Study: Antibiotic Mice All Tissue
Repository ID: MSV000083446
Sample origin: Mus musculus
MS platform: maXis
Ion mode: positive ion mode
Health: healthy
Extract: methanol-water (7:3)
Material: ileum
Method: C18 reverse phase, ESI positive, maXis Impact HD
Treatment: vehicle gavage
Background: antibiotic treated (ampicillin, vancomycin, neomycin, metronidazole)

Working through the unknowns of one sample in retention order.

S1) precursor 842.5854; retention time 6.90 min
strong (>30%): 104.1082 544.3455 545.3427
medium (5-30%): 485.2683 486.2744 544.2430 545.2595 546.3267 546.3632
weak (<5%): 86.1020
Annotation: Best ion formula, uncertain: C46H85NO10P+.

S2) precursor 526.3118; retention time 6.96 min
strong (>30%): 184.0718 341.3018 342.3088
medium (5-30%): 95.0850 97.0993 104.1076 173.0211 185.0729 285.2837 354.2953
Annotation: Tentatively the lipid LPS 18:0 (C24H48NO9P, [M+H]+).
Fragment ions: 341.3018 C21H41O3+ | 184.0718 C5H15NO4P+ | 173.0211 C3H10O6P+ | 104.1076 C5H14NO+ | 95.0850 C7H11+

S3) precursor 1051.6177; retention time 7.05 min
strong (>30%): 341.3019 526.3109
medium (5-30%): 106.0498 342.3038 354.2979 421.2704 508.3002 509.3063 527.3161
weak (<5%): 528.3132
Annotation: Composition C48H97N2O18P2+; not identified further. Much of the strong signal is not assigned to this ion.

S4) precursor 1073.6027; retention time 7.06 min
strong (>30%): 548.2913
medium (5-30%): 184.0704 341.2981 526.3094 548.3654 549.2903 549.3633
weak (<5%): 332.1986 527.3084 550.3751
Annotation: Best ion formula, uncertain: C48H96N2NaO18P2+. This scan alone may not settle the call. Much of the strong signal is not assigned to this ion.

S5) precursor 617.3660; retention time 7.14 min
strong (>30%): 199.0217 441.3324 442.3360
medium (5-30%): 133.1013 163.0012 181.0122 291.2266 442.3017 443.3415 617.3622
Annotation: Likely formula C33H54O9 ([M+Na]+, ion C33H54NaO9+).
Fragment ions: 617.3622 precursor | 442.3017 C26H43NaO4+• | 441.3324 C27H46NaO3+ | 291.2266 C17H32NaO2+ | 181.0122 C8H5O5+ | 133.1013 C10H13+

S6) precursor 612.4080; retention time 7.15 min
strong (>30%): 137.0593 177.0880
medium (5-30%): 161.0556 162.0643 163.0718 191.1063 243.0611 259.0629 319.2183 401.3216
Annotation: Likely formula C33H54O9 ([M+NH4]+, ion C33H58NO9+). Likely class: Prenol lipids. This scan alone may not settle the call.
Fragment ions: 191.1063 C12H15O2+ | 137.0593 C8H9O2+

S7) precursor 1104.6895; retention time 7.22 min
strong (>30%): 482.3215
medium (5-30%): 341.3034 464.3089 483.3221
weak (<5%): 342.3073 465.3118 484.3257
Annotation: Likely the lipid LPC 20:4 (C28H50NO7P, [2M+NH4]+). Another ion of the same compound would help confirm this.
Fragment ions: 341.3034 C21H41O3+

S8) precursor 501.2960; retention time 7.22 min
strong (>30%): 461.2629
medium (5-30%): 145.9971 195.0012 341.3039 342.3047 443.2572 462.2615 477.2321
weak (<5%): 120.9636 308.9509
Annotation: Best ion formula, uncertain: C24H47NaO7P+. Another ion of the same compound would help confirm this.
Fragment ions: 341.3039 C21H41O3+ | 195.0012 C3H9NaO6P+
